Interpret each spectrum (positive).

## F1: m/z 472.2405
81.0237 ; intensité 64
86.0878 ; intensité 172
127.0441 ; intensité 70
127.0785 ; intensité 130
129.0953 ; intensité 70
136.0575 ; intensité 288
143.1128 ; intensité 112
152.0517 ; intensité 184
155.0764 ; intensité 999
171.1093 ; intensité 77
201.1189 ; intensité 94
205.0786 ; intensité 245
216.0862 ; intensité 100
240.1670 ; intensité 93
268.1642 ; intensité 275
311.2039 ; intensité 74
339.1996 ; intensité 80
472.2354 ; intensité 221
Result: Ion formula C20H34N5O8+; adduct and structure open. A better scan would help confirm this. Eluted at 178 s.

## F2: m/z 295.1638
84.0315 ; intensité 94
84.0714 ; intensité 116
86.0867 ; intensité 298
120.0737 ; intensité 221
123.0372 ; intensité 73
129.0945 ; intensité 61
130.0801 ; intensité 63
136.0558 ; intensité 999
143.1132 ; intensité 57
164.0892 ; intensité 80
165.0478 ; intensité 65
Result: Tentative composition C15H23N2O4+. A better scan would help confirm this. Some main peaks are unassigned, so the spectrum may be mixed. Eluted at 178 s.

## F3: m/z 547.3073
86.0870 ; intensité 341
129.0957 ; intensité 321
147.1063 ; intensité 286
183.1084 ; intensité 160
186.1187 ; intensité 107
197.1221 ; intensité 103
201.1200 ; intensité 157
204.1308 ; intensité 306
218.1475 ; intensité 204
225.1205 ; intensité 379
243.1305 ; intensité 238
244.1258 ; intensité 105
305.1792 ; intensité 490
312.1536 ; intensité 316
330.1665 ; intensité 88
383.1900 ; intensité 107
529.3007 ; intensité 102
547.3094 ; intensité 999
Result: Tentative composition C23H43N6O9+. (p = 0.54). Eluted at 183 s.
Peaks: 183.1084: C4H15N4O4+; 243.1305: C6H19N4O6+; 244.1258: C5H18N5O6+; 330.1665: C14H24N3O6+; 529.3007: C23H41N6O8+ (H2O lost); 547.3094: precursor

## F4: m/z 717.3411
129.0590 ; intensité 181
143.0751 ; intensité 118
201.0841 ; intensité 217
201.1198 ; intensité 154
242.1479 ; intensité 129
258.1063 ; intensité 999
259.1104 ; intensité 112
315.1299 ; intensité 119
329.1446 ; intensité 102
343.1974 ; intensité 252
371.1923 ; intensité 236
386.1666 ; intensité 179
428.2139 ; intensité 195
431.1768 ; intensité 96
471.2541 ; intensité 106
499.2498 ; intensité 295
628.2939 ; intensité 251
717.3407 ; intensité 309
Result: Ion C29H49N8O13+, likely [M+H]+ of C29H48N8O13; structure open. Class: Polypeptides. (p = 0.90). Eluted at 199 s.
Peaks: 242.1479: C9H18N6O2+•; 628.2939: C26H42N7O11+ (C3H7NO2 lost); 717.3407: precursor

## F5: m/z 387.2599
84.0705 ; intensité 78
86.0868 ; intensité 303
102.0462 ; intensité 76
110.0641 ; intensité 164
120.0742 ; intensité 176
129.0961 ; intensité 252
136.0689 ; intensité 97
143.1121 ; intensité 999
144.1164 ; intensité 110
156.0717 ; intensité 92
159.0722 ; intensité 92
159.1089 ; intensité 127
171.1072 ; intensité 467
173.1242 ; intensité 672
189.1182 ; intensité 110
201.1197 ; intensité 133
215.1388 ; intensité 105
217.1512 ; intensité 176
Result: Tentative composition C18H35N4O5+. A better scan would help confirm this. Some main peaks are unassigned, so the spectrum may be mixed. Eluted at 216 s.

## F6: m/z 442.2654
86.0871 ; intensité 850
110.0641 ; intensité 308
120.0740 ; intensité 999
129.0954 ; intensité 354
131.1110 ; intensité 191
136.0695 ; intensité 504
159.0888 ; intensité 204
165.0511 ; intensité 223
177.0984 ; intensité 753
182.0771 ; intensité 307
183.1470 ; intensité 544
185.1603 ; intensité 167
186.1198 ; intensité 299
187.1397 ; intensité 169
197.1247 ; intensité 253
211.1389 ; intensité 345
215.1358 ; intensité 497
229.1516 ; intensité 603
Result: Ion formula C20H36N5O6+; adduct and structure open. A better scan would help confirm this. Eluted at 224 s.

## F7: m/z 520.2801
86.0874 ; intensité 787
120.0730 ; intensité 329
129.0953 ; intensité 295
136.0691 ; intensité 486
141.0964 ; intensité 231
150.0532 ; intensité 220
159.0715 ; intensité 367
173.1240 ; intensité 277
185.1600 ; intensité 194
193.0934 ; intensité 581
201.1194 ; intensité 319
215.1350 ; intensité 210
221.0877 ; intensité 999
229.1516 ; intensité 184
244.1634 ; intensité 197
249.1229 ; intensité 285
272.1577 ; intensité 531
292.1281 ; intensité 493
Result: Tentative composition C25H38N5O7+. A better scan would help confirm this. Eluted at 234 s.

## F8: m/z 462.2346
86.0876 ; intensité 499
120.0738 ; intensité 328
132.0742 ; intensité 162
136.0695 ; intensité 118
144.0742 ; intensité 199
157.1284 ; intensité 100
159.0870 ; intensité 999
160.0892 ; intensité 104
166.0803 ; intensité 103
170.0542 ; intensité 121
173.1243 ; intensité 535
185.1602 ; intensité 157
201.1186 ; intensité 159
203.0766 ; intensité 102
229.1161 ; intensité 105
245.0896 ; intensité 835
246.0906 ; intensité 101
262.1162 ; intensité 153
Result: Tentative composition C22H32N5O6+. Eluted at 240 s.

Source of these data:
Species: Kyphosus vaigiensis
Instrument: maXis
Preparation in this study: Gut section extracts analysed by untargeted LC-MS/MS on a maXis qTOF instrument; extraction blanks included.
Material: pyloric caeca
Setting: farmed
Treatment: Gracilaria diet
Data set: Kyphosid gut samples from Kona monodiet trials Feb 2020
